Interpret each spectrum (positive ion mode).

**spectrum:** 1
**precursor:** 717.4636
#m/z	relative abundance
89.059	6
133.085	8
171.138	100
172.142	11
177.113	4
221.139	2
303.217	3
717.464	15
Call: Likely CCCCCCCC(=O)OCCOCCOCCOCCOCCOCCOCCOCCOCCOCCOCCOCCOCCO (C34H68O15, [M+H]+). Likely class: Fatty Acyls. (p = 0.75). It comes off at 302 s.
Annotated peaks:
- 717.464: C34H69O15+ precursor
- 171.138: C10H19O2+ (*CCOC(=O)CCCCCCC)
- 133.085: C6H13O3+ (*CCOCCOCCO)
- 89.059: C4H9O2+ (*CCOCCO)
Possible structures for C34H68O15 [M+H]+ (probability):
- CCCCCCCC(=O)OCCOCCOCCOCCOCCOCCOCCOCCOCCOCCOCCOCCOCCO (75%)
- none of these (25%)

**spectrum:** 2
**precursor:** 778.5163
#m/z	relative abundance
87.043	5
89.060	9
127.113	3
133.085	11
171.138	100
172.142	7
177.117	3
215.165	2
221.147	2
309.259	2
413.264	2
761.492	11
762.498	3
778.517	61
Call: Likely CCCCCCCC(=O)OCCOCCOCCOCCOCCOCCOCCOCCOCCOCCOCCOCCOCCOCCO (C36H72O16, [M+NH4]+). Likely class: Fatty Acyls. (p = 0.71). It comes off at 303 s.
Annotated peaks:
- 778.517: C36H76NO16+ precursor
- 761.492: C36H73O16+ loss of NH3
- 171.138: C10H19O2+ (*CCOC(=O)CCCCCCC)
- 133.085: C6H13O3+ (*CCOCCOCCO)
- 89.060: C4H9O2+ (*CCOCCO)
- 87.043: C4H7O2+
Possible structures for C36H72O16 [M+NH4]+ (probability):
- CCCCCCCC(=O)OCCOCCOCCOCCOCCOCCOCCOCCOCCOCCOCCOCCOCCOCCO (71%)
- CCCCC(CC)C(=O)OCCOCCOCCOCCOCCOCCOCCOCCOCCOCCOCCOCCOCCOCCO (4%)
- none of these (25%)

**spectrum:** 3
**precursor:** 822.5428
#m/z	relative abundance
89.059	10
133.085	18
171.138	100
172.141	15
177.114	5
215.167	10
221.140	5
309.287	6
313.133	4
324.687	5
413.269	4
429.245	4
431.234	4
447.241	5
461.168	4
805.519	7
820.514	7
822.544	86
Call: [M+NH4]+ of C38H76O17; best candidate, uncertain: CCCCCCCC(=O)OCCOCCOCCOCCOCCOCCOCCOCCOCCOCCOCCOCCOCCOCCOCCO. Likely class: Fatty Acyls. (p = 0.68). It comes off at 305 s.
Annotated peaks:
- 822.544: C38H80NO17+ precursor
- 805.519: C38H77O17+ loss of NH3
- 447.241: C18H39O12+
- 413.269: C26H37O4+
- 215.167: C15H21N+•
- 171.138: C10H19O2+
- 133.085: C6H13O3+
- 89.059: C4H9O2+
Possible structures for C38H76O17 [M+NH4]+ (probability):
- CCCCCCCC(=O)OCCOCCOCCOCCOCCOCCOCCOCCOCCOCCOCCOCCOCCOCCOCCO (68%)
- CCCCC(CC)C(=O)OCCOCCOCCOCCOCCOCCOCCOCCOCCOCCOCCOCCOCCOCCOCCO (4%)
- none of these (28%)

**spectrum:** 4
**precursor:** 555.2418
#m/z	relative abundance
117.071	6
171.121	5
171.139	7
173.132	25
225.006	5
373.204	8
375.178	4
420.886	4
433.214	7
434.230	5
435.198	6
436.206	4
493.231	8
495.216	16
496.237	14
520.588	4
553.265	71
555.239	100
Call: Ion formula probably C25H40NaO12+. This ion alone may not settle the call. It comes off at 306 s.

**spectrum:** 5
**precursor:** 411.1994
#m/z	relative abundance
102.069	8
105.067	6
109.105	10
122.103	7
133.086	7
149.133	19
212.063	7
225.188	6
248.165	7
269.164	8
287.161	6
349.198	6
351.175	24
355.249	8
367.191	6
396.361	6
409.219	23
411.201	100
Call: Ion formula probably C19H32NaO8+. It comes off at 306 s.

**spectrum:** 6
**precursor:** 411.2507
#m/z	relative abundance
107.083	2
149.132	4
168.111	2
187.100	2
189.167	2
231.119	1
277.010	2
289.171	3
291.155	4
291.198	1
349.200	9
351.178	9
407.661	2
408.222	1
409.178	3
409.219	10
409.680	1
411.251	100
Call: Ion formula probably C24H36NaO4+. A better scan would help confirm this. It comes off at 309 s.

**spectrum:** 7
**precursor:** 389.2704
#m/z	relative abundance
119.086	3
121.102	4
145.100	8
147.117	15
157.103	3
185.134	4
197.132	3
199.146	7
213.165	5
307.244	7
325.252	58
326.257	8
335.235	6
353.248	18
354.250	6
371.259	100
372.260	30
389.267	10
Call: [M+H]+ of C24H36O4; a weak lead is 3,12-Diketocholanic acid, CC(CCC(=O)O)C1CCC2C3CCC4CC(=O)CCC4(C)C3CC(=O)C12C or something close to it. Likely class: Steroids and steroid derivatives. (p = 0.51). It comes off at 310 s.
Annotated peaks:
- 389.267: C24H37O4+ precursor
- 371.259: C24H35O3+ loss of H2O
- 353.248: C24H33O2+ loss of 2 H2O
- 335.235: C24H31O+ loss of 3 H2O
- 325.252: C23H33O+ loss of CH2O2 + H2O
- 199.146: C15H19+
- 147.117: C11H15+
- 145.100: C11H13+
Possible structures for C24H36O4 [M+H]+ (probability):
- 3,12-Diketocholanic acid, CC(CCC(=O)O)C1CCC2C3CCC4CC(=O)CCC4(C)C3CC(=O)C12C (32%)
- 7,12-Dioxo-5beta-cholan-24-oic acid, CC(CCC(=O)O)C1CCC2C3C(=O)CC4CCCCC4(C)C3CC(=O)C12C (5%)
- none of these (63%)

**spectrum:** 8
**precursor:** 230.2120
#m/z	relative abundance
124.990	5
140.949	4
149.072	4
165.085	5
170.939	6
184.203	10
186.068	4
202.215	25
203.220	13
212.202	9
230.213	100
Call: The ion is C13H28NO2+. A better scan would help confirm this. It comes off at 310 s.

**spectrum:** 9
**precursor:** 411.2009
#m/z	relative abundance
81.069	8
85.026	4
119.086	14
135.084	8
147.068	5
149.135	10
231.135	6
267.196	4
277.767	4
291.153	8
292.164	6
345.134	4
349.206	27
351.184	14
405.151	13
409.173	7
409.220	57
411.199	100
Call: The ion is C19H32NaO8+. A better scan would help confirm this. It comes off at 310 s.

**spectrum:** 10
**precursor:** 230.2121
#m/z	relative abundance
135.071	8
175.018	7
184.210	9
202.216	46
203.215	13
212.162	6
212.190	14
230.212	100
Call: The ion is C13H28NO2+. A better scan would help confirm this. It comes off at 311 s.

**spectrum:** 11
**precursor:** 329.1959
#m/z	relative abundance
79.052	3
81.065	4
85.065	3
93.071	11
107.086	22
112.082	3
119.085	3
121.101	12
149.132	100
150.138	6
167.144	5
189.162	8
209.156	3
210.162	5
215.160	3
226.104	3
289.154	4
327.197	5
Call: Ion C17H29O6+, likely [M+H]+ of C17H28O6; structure open. A better scan would help confirm this. (p = 0.72). It comes off at 313 s.
Annotated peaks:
- 149.132: C11H17+
- 121.101: C9H13+
- 93.071: C7H9+

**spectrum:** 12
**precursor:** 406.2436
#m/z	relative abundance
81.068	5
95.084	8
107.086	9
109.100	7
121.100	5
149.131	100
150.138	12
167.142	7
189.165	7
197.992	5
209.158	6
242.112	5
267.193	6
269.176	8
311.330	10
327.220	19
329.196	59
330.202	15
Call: Ion formula probably C19H36NO8+. A better scan would help confirm this. It comes off at 313 s.

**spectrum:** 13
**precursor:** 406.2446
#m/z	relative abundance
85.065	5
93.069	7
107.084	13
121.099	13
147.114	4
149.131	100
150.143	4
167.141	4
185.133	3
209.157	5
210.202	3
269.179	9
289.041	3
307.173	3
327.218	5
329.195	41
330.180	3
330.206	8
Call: Ion formula probably C19H36NO8+. A better scan would help confirm this. (p = 0.80). It comes off at 314 s.
Annotated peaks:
- 329.195: C17H29O6+ loss of C2H7NO2
- 327.218: C18H31O5+ loss of CH5NO3
- 149.131: C11H17+
- 93.069: C7H9+
- 85.065: C5H9O+

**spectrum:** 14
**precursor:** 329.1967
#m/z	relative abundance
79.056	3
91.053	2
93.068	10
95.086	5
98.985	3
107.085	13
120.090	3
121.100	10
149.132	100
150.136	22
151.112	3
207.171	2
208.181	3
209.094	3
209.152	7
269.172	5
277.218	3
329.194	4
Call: Ion C17H29O6+, likely [M+H]+ of C17H28O6; structure open. A better scan would help confirm this. (p = 0.73). It comes off at 315 s.
Annotated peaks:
- 329.194: C17H29O6+ precursor
- 209.152: C13H21O2+
- 149.132: C11H17+
- 107.085: C8H11+
- 95.086: C7H11+

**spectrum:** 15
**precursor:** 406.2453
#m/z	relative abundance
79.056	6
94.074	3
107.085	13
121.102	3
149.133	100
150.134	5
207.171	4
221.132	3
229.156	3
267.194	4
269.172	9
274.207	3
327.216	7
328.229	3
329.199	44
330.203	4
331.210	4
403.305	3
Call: Ion formula probably C19H36NO8+. A better scan would help confirm this. (p = 0.89). It comes off at 315 s.
Annotated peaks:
- 327.216: C18H31O5+ loss of CH5NO3
- 149.133: C11H17+
- 107.085: C8H11+

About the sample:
Species: Homo sapiens
Instrument: maXis
Study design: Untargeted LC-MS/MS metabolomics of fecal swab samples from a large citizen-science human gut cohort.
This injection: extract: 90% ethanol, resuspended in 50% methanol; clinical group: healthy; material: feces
Data set: AmericanGut3K dataset
